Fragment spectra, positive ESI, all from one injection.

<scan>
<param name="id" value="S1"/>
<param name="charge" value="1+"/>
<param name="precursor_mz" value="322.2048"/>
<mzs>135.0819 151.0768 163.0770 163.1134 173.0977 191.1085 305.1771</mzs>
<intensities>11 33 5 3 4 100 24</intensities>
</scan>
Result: The ion is C18H28NO4+. This scan alone may not settle the call. Eluted at 6.4 min.
Fragment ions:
- 305.1771 = C18H25O4+ (loss of NH3)
- 191.1085 = C12H15O2+
- 173.0977 = C12H13O+
- 163.0770 = C10H11O2+
- 151.0768 = C9H11O2+
- 135.0819 = C9H11O+

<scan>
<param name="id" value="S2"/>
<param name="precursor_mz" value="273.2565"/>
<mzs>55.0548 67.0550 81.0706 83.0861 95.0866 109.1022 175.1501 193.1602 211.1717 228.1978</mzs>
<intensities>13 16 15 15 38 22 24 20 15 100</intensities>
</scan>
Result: Best ion formula, uncertain: C15H33N2O2+. This scan alone may not settle the call. Eluted at 6.1 min.
Fragment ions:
- 228.1978 = C13H26NO2+ (loss of C2H7N)
- 109.1022 = C8H13+
- 95.0866 = C7H11+
- 83.0861 = C6H11+
- 81.0706 = C6H9+
- 67.0550 = C5H7+
- 55.0548 = C4H7+

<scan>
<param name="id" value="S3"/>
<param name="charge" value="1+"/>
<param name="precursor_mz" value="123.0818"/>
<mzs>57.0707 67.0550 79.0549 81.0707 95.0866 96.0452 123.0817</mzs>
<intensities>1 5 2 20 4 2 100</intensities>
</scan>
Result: C8H11O+; most likely C8H10O as [M+H]+. No structure assigned. This scan alone may not settle the call. Eluted at 6.0 min.
Fragment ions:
- 123.0817 = precursor
- 95.0866 = C7H11+ (loss of CO)
- 81.0707 = C6H9+ (loss of C2H2O)
- 79.0549 = C6H7+ (loss of C2H4O)
- 67.0550 = C5H7+ (loss of C3H4O)
- 57.0707 = C4H9+ (loss of C4H2O)
Structure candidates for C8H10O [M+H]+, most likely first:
- 1,2,3,5-tetrahydropentalen-2-ol, OC1CC2=CCC=C2C1 0.11
- 4-methylbicyclo[3.2.0]hept-3-en-6-one, CC1=CCC2CC(=O)C12 0.05
- tetracyclo[5.1.0.01,3.04,6]octan-5-ol, OC1C2C1C1CC13CC23 0.04
- other 0.80

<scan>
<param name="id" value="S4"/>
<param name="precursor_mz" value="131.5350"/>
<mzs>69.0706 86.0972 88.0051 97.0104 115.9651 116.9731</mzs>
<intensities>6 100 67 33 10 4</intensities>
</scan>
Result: Formula: undetermined. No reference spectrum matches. Eluted at 6.1 min.

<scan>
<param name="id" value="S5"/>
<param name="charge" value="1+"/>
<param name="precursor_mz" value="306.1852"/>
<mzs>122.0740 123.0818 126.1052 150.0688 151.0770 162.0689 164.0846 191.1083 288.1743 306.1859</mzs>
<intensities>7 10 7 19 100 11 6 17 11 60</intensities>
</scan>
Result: Losses from the precursor: H2O to 288.1743. Formula candidates: C13H28N3O3S+, score 0.14. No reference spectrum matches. Eluted at 6.4 min.

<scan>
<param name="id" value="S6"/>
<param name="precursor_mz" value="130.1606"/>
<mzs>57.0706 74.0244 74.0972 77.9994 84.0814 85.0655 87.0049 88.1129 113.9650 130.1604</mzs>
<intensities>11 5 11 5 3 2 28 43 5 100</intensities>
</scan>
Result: The ion is C8H20N+. Likely class: Organonitrogen compounds. This scan alone may not settle the call. Eluted at 6.2 min.
Fragment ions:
- 130.1604 = precursor
- 88.1129 = C5H14N+ (loss of C3H6)
- 74.0972 = C4H12N+ (loss of C4H8)
- 57.0706 = C4H9+ (loss of C4H11N)

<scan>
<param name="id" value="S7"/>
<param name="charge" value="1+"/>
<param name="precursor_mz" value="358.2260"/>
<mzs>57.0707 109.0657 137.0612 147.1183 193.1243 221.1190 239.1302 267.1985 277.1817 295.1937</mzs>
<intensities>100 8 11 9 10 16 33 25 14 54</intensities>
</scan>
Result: Best ion formula, uncertain: C18H32NO6+. This ion alone may not settle the call. Eluted at 6.3 min.
Fragment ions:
- 295.1937 = C17H27O4+ (loss of CH5NO2)
- 277.1817 = C17H25O3+ (loss of CH7NO3)
- 267.1985 = C16H27O3+ (loss of C2H5NO3)
- 239.1302 = C13H19O4+
- 193.1243 = C12H17O2+
- 147.1183 = C11H15+
- 137.0612 = C8H9O2+
- 109.0657 = C7H9O+
- 57.0707 = C4H9+

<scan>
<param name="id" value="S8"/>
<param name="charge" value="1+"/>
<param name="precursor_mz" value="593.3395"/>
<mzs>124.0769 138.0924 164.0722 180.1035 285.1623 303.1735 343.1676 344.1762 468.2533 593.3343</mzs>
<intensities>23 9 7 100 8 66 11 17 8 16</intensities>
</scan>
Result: [M+H]+ of C33H44N4O6, probably Urobilinogen, CCC1=C(C)C(Cc2[nH]c(Cc3[nH]c(CC4NC(=O)C(C)=C4CC)c(C)c3CCC(=O)O)c(CCC(=O)O)c2C)NC1=O. Eluted at 6.3 min.
Fragment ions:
- 593.3343 = precursor
- 344.1762 = C22H22N3O+
- 180.1035 = C10H14NO2+
- 164.0722 = C9H10NO2+
- 138.0924 = C8H12NO+
- 124.0769 = C7H10NO+
Structure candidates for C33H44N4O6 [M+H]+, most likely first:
- Urobilinogen, CCC1=C(C)C(Cc2[nH]c(Cc3[nH]c(CC4NC(=O)C(C)=C4CC)c(C)c3CCC(=O)O)c(CCC(=O)O)c2C)NC1=O 0.70
- CCC1=C(C)C(Cc2[nH]c(Cc3[nH]c(CC4NC(=O)C(CC)=C4C)c(C)c3CCC(=O)O)c(CCC(=O)O)c2C)NC1=O 0.06
- other 0.24

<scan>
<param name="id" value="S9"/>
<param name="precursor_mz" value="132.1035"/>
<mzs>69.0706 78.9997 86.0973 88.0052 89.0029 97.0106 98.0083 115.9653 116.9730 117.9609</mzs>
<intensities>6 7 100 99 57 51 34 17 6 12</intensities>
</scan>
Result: The ion is C6H14NO2+. This scan alone may not settle the call. Much of the strong signal is not assigned to this ion. Eluted at 6.5 min.

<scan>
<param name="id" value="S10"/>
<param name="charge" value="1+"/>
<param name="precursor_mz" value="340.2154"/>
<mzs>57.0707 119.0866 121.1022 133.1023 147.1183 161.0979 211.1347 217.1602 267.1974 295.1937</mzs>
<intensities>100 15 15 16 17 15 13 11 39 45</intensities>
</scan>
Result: The ion is C18H30NO5+. This scan alone may not settle the call. Eluted at 6.5 min.
Fragment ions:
- 295.1937 = C17H27O4+ (loss of CH3NO)
- 267.1974 = C16H27O3+ (loss of C2H3NO2)
- 217.1602 = C15H21O+
- 211.1347 = C12H19O3+
- 161.0979 = C11H13O+
- 147.1183 = C11H15+
- 133.1023 = C10H13+
- 121.1022 = C9H13+
- 119.0866 = C9H11+
- 57.0707 = C4H9+

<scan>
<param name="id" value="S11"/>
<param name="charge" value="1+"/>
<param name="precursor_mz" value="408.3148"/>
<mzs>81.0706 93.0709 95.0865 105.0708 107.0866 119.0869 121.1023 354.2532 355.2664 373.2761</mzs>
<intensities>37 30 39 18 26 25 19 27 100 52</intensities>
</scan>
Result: [M+NH4]+ of C24H38O4; a weak lead is 7alpha-hydroxy-3-oxo-5beta-cholan-24-oate, CC(CCC(=O)O)C1CCC2C3C(O)CC4CC(=O)CCC4(C)C3CCC12C or something close to it. Likely class: Steroids and steroid derivatives. This scan alone may not settle the call. Eluted at 6.1 min.
Fragment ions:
- 373.2761 = C24H37O3+ (loss of H2O + NH3)
- 355.2664 = C24H35O2+ (loss of 2 H2O + NH3)
- 121.1023 = C9H13+
- 119.0869 = C9H11+
- 107.0866 = C8H11+
- 105.0708 = C8H9+
- 95.0865 = C7H11+
- 93.0709 = C7H9+
- 81.0706 = C6H9+
Structure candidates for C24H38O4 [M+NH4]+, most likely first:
- Apocholic acid, CC(CCC(=O)O)C1CCC2=C3CCC4CC(O)CCC4(C)C3CC(O)C21C 0.28
- 7alpha-hydroxy-3-oxo-5beta-cholan-24-oate, CC(CCC(=O)O)C1CCC2C3C(O)CC4CC(=O)CCC4(C)C3CCC12C 0.09
- other 0.63

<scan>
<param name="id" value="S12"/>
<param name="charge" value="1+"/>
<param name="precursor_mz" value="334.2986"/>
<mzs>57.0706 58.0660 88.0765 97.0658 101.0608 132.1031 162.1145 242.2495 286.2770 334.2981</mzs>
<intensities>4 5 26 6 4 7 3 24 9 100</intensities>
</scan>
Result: Best ion formula, uncertain: C18H40NO4+. This scan alone may not settle the call. Eluted at 6.1 min.
Fragment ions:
- 334.2981 = precursor
- 286.2770 = C17H36NO2+ (loss of CH4O2)
- 242.2495 = C15H32NO+ (loss of C3H8O3)
- 162.1145 = C7H16NO3+
- 132.1031 = C6H14NO2+
- 101.0608 = C5H9O2+
- 97.0658 = C6H9O+
- 88.0765 = C4H10NO+
- 58.0660 = C3H8N+
- 57.0706 = C4H9+

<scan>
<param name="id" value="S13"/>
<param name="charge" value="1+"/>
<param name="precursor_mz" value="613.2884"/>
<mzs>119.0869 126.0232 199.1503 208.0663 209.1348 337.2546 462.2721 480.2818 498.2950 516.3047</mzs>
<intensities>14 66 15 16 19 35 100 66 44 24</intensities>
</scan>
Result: [M+NH4]+ of C26H45NO10S2; a weak lead is 3-Sulfocholyltaurine, CC(CCC(=O)NCCS(=O)(=O)O)C1CCC2C3C(O)CC4CC(OS(=O)(=O)O)CCC4(C)C3CC(O)C12C or something close to it. Likely class: Steroids and steroid derivatives. Eluted at 6.2 min.
Fragment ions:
- 498.2950 = C23H48NO6S2+
- 208.0663 = C7H14NO4S+
- 126.0232 = C2H8NO3S+
- 119.0869 = C9H11+
Structure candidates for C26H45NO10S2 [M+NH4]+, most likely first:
- 3-Sulfocholyltaurine, CC(CCC(=O)NCCS(=O)(=O)O)C1CCC2C3C(O)CC4CC(OS(=O)(=O)O)CCC4(C)C3CC(O)C12C 0.26
- CC(CCC(=O)NCCS(=O)(=O)O)C1CCC2C3C(OS(=O)(=O)O)CC4CC(O)CCC4(C)C3CC(O)C12C 0.16
- other 0.58

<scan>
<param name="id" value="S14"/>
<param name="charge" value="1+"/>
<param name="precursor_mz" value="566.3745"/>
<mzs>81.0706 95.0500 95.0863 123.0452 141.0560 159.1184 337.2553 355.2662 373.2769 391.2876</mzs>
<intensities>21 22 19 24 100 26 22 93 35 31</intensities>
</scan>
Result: C31H52NO8+; most likely C31H48O8 as [M+NH4]+. No structure assigned. This scan alone may not settle the call. Eluted at 6.2 min.
Fragment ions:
- 391.2876 = C24H39O4+
- 373.2769 = C24H37O3+
- 355.2662 = C24H35O2+
- 159.1184 = C12H15+
- 141.0560 = C7H9O3+
- 123.0452 = C7H7O2+
- 95.0863 = C7H11+
- 95.0500 = C6H7O+
- 81.0706 = C6H9+

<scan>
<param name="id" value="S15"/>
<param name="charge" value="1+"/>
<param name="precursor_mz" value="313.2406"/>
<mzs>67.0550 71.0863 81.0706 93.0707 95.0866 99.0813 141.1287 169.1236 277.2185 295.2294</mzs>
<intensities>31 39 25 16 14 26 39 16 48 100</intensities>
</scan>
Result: The ion is C18H33O4+. This scan alone may not settle the call. Eluted at 6.2 min.
Fragment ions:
- 295.2294 = C18H31O3+ (loss of H2O)
- 277.2185 = C18H29O2+ (loss of 2 H2O)
- 169.1236 = C10H17O2+
- 141.1287 = C9H17O+
- 99.0813 = C6H11O+
- 95.0866 = C7H11+
- 93.0707 = C7H9+
- 81.0706 = C6H9+
- 71.0863 = C5H11+
- 67.0550 = C5H7+
Structure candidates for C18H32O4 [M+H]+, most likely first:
- CCCCCC(=O)CCCC(=O)CCCCCCCC(=O)O (in silico) 0.07
- other 0.93

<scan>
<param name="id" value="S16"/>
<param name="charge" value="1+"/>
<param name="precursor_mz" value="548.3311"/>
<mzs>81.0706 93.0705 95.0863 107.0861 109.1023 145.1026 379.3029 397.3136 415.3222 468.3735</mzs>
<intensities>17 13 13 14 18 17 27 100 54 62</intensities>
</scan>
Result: The ion is C27H50NO8S+. Likely class: Steroids and steroid derivatives. This scan alone may not settle the call. Eluted at 6.0 min.
Fragment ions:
- 468.3735 = C27H50NO5+ (loss of SO3)
- 415.3222 = C24H47O3S+
- 397.3136 = C24H45O2S+
- 145.1026 = C11H13+
- 109.1023 = C8H13+
- 107.0861 = C8H11+
- 95.0863 = C7H11+
- 93.0705 = C7H9+
- 81.0706 = C6H9+

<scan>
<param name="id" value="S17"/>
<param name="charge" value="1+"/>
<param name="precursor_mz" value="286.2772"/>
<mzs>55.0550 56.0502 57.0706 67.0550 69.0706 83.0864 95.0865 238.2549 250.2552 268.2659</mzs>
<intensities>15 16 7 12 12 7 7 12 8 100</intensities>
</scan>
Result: C17H36NO2+; most likely C17H35NO2 as [M+H]+. No structure assigned. This scan alone may not settle the call. Eluted at 6.5 min.
Fragment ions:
- 268.2659 = C17H34NO+ (loss of H2O)
- 250.2552 = C17H32N+ (loss of 2 H2O)
- 238.2549 = C16H32N+ (loss of CH4O2)
- 95.0865 = C7H11+
- 83.0864 = C6H11+
- 69.0706 = C5H9+
- 67.0550 = C5H7+
- 57.0706 = C4H9+
- 56.0502 = C3H6N+
- 55.0550 = C4H7+

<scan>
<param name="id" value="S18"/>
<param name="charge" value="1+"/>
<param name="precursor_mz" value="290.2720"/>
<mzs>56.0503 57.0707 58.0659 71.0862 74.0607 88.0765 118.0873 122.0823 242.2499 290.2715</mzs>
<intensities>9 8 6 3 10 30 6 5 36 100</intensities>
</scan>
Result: C16H36NO3+; most likely C16H35NO3 as [M+H]+. No structure assigned. This scan alone may not settle the call. Eluted at 6.1 min.
Fragment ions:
- 290.2715 = precursor
- 242.2499 = C15H32NO+ (loss of CH4O2)
- 122.0823 = C4H12NO3+
- 118.0873 = C5H12NO2+
- 88.0765 = C4H10NO+
- 74.0607 = C3H8NO+
- 71.0862 = C5H11+
- 58.0659 = C3H8N+
- 57.0707 = C4H9+
- 56.0503 = C3H6N+
Structure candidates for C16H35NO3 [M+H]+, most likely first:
- N,N-bis(2-hydroxyethyl)dodecan-1-amine oxide, CCCCCCCCCCCC[N+]([O-])(CCO)CCO 0.44
- other 0.56

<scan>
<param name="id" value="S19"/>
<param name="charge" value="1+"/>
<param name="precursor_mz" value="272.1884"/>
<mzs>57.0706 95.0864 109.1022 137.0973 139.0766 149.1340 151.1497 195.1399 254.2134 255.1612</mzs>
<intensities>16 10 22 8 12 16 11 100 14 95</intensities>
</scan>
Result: Best ion formula, uncertain: C14H26NO4+. This ion alone may not settle the call. Eluted at 6.2 min.
Fragment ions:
- 255.1612 = C14H23O4+ (loss of NH3)
- 195.1399 = C12H19O2+ (loss of C2H7NO2)
- 151.1497 = C11H19+
- 149.1340 = C11H17+
- 139.0766 = C8H11O2+
- 137.0973 = C9H13O+
- 109.1022 = C8H13+
- 95.0864 = C7H11+
- 57.0706 = C4H9+

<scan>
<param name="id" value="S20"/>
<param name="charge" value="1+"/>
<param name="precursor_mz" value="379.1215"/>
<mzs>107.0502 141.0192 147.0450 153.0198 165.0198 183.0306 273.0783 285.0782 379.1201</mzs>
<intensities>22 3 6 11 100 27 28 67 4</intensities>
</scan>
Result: C22H19O6+; most likely C22H18O6 as [M+H]+. No structure assigned. This scan alone may not settle the call. Eluted at 6.2 min.
Fragment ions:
- 379.1201 = precursor
- 285.0782 = C16H13O5+ (loss of C6H6O)
- 273.0783 = C15H13O5+
- 183.0306 = C8H7O5+
- 165.0198 = C8H5O4+
- 153.0198 = C7H5O4+
- 147.0450 = C9H7O2+
- 107.0502 = C7H7O+
Structure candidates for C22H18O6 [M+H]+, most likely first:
- Phelligrin A, O=C1CC(c2ccc(O)cc2)Oc2cc(O)c(Cc3ccccc3O)c(O)c21 0.13
- O=C1CC(c2ccc(O)cc2)Oc2c(Cc3ccc(O)cc3)c(O)cc(O)c21 0.04
- O=C1CC(c2ccc(O)cc2)Oc2c(Cc3ccccc3O)c(O)cc(O)c21 (in silico) 0.03
- other 0.80

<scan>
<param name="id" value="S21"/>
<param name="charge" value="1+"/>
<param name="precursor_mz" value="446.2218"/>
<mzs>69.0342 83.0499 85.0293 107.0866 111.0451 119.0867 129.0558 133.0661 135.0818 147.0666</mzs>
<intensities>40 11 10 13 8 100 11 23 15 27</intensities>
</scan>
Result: By mass alone: 107.0866 C8H11+, 85.0293 C4H5O2+. Formula candidates: C21H36NO7S+, score 0.47; C17H36NO12+, score 0.10. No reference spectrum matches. Eluted at 6.3 min.

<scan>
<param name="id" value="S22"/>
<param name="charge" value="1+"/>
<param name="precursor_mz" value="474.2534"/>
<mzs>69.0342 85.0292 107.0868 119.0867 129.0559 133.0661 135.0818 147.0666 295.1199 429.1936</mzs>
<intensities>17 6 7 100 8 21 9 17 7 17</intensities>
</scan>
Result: Best ion formula, uncertain: C26H36NO7+. This scan alone may not settle the call. Eluted at 6.3 min.
Fragment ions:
- 429.1936 = C24H29O7+ (loss of C2H7N)
- 295.1199 = C15H19O6+
- 147.0666 = C6H11O4+
- 135.0818 = C9H11O+
- 133.0661 = C9H9O+
- 129.0559 = C6H9O3+
- 119.0867 = C9H11+
- 107.0868 = C8H11+
- 85.0292 = C4H5O2+
- 69.0342 = C4H5O+

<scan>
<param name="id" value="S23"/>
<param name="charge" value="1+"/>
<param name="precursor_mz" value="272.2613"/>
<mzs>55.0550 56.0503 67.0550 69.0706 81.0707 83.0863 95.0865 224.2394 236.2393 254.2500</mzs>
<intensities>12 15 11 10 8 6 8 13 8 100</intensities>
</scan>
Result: C16H34NO2+; most likely C16H33NO2 as [M+H]+. No structure assigned. This scan alone may not settle the call. Eluted at 6.2 min.
Fragment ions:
- 254.2500 = C16H32NO+ (loss of H2O)
- 236.2393 = C16H30N+ (loss of 2 H2O)
- 224.2394 = C15H30N+ (loss of CH4O2)
- 95.0865 = C7H11+
- 83.0863 = C6H11+
- 81.0707 = C6H9+
- 69.0706 = C5H9+
- 67.0550 = C5H7+
- 56.0503 = C3H6N+
- 55.0550 = C4H7+
Structure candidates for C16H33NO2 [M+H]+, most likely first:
- 3-dehydrohexadecasphinganine, CCCCCCCCCCCCCC(=O)C(N)CO 0.10
- CCCCCCCCCCC1CCC(O)C(CO)N1 (in silico) 0.05
- 2-dodecyl-4-(hydroxymethyl)azetidin-3-ol, CCCCCCCCCCCCC1NC(CO)C1O 0.04
- other 0.81

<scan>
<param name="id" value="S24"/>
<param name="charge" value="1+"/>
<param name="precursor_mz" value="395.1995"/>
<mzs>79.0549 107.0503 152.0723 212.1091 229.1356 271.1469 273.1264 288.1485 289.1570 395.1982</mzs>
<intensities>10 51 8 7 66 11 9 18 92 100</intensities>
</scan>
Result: C23H27N2O4+; most likely C23H26N2O4 as [M+H]+. No structure assigned. Eluted at 6.2 min.
Fragment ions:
- 395.1982 = precursor
- 229.1356 = C14H17N2O+
- 212.1091 = C14H14NO+
- 152.0723 = C8H10NO2+
- 107.0503 = C7H7O+
- 79.0549 = C6H7+

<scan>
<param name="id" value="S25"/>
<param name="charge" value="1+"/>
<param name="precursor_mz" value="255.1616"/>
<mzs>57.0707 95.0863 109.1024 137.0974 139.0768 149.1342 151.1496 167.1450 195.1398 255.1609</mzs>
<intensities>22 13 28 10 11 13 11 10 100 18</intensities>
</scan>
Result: C14H23O4+; most likely C14H22O4 as [M+H]+. No structure assigned. Eluted at 6.2 min.
Fragment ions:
- 255.1609 = precursor
- 195.1398 = C12H19O2+ (loss of C2H4O2)
- 167.1450 = C11H19O+ (loss of C3H4O3)
- 151.1496 = C11H19+
- 149.1342 = C11H17+
- 139.0768 = C8H11O2+
- 137.0974 = C9H13O+
- 109.1024 = C8H13+
- 95.0863 = C7H11+
- 57.0707 = C4H9+

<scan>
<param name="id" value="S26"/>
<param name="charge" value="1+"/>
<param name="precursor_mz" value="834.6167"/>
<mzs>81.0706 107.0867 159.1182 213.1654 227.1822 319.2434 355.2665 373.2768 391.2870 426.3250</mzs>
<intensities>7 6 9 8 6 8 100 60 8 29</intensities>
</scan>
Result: [2M+NH4]+ of C24H40O5; best candidate, uncertain: Muricholic acid, CC(CCC(=O)O)C1CCC2C3C(O)C(O)C4CC(O)CCC4(C)C3CCC12C. Likely class: Steroids and steroid derivatives. This ion alone may not settle the call. Eluted at 6.3 min.
Fragment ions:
- 426.3250 = C24H44NO5+
- 391.2870 = C24H39O4+
- 373.2768 = C24H37O3+
- 355.2665 = C24H35O2+
- 319.2434 = C24H31+
- 227.1822 = C17H23+
- 213.1654 = C16H21+
- 159.1182 = C12H15+
- 107.0867 = C8H11+
- 81.0706 = C6H9+

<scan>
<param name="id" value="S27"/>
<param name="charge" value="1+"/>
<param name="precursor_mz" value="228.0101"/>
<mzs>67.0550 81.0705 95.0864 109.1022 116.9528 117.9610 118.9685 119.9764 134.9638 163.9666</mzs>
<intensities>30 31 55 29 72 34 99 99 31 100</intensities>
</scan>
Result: Reads as inorganic or metal-containing ion. Eluted at 6.3 min.

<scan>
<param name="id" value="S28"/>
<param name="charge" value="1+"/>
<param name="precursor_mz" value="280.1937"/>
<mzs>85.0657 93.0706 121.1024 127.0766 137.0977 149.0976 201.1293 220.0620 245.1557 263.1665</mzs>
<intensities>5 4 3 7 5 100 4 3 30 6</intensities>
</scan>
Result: Losses from the precursor: H2O + NH3 to 245.1557. Formula candidates: C16H26NO3+, score 0.58. If C16H26NO3+: peaks explained: 263.1665 C16H23O3+, 245.1557 C16H21O2+, 201.1293 C14H17O+, 149.0976 C10H13O+, 137.0977 C9H13O+, 127.0766 C7H11O2+, 93.0706 C7H9+, 85.0657 C5H9O+. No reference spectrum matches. Eluted at 6.2 min.

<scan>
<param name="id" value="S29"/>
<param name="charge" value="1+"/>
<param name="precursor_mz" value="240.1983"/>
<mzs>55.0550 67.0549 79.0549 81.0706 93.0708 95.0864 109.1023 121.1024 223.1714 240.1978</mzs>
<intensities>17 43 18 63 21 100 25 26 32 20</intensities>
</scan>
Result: The ion is C14H26NO2+. This scan alone may not settle the call. Eluted at 6.1 min.
Fragment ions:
- 240.1978 = precursor
- 223.1714 = C14H23O2+ (loss of NH3)
- 121.1024 = C9H13+
- 109.1023 = C8H13+
- 95.0864 = C7H11+
- 93.0708 = C7H9+
- 81.0706 = C6H9+
- 79.0549 = C6H7+
- 67.0549 = C5H7+
- 55.0550 = C4H7+

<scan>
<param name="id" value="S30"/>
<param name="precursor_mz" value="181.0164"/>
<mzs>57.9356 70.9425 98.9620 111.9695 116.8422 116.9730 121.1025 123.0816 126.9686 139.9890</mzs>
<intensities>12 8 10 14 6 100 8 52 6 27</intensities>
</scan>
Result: Reads as inorganic or metal-containing ion. Eluted at 6.1 min.

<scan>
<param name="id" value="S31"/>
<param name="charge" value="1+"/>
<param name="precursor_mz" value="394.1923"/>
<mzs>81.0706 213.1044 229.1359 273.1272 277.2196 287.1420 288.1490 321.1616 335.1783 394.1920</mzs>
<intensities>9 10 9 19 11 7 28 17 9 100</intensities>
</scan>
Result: Formula candidates: C26H24N3O+, score 0.34. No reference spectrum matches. Eluted at 6.2 min.

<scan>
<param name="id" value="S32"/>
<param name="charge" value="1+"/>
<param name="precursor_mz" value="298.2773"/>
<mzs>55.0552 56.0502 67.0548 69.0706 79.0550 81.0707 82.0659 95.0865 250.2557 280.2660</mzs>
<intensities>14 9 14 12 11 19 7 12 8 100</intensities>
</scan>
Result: Best ion formula, uncertain: C18H36NO2+. This scan alone may not settle the call. Eluted at 6.5 min.
Fragment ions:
- 280.2660 = C18H34NO+ (loss of H2O)
- 250.2557 = C17H32N+ (loss of CH4O2)
- 95.0865 = C7H11+
- 82.0659 = C5H8N+
- 81.0707 = C6H9+
- 79.0550 = C6H7+
- 69.0706 = C5H9+
- 67.0548 = C5H7+
- 56.0502 = C3H6N+
- 55.0552 = C4H7+

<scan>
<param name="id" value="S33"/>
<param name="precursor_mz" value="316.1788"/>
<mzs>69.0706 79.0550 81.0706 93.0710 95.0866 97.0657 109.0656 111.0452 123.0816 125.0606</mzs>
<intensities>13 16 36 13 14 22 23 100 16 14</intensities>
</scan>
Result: C15H26NO6+; most likely C15H22O6 as [M+NH4]+. No structure assigned. This scan alone may not settle the call. Eluted at 6.1 min.
Fragment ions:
- 125.0606 = C7H9O2+
- 123.0816 = C8H11O+
- 111.0452 = C6H7O2+
- 109.0656 = C7H9O+
- 97.0657 = C6H9O+
- 95.0866 = C7H11+
- 93.0710 = C7H9+
- 81.0706 = C6H9+
- 79.0550 = C6H7+
- 69.0706 = C5H9+

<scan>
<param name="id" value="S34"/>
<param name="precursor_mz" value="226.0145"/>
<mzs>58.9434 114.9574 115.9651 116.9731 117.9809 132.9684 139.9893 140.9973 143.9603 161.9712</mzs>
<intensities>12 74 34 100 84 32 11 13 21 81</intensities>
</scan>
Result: Reads as inorganic or metal-containing ion. Eluted at 6.2 min.

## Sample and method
Source: Mus musculus
Instrument: Q Exactive
Project: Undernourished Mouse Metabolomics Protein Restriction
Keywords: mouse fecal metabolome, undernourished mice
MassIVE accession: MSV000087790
